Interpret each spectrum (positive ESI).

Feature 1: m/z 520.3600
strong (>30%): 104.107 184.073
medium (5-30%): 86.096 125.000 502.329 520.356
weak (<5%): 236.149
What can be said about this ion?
Tentative formulas, best first: C28H51NNaO6+ (92% of fragment height). By mass alone: 104.107 C5H14NO+, 86.096 C5H12N+. Often a marker: 104.107 (choline); isomers are possible. RT = 10.0 min

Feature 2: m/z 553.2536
strong (>30%): 176.992 [C3H7NaO5P+] 195.003 [C3H9NaO6P+] 553.251 [precursor]
medium (5-30%): 93.070 [C7H9+] 110.071 156.077 168.078 [C9H12O3+•] 399.248 461.208 535.237
Identity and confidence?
Probably LPG 20:5, C26H43O9P, as [M+Na]+. RT = 10.0 min

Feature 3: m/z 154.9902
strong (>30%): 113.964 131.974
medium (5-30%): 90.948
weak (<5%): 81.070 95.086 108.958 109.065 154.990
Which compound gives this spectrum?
Reads as iron adduct ion (FeC4H7N2O+). RT = 10.0 min

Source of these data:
Source given for the study: environmental samples
Acquired on: Q Exactive
Preparation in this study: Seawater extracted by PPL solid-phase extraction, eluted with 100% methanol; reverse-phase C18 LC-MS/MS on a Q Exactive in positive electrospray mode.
Run details: latitude and longitude as deposited: 34.85 N, 121.59 W; material: seawater dissolved organic matter; method: C18 reverse phase, positive ESI, Q Exactive; extract: PPL solid-phase extraction, methanol elution
Study: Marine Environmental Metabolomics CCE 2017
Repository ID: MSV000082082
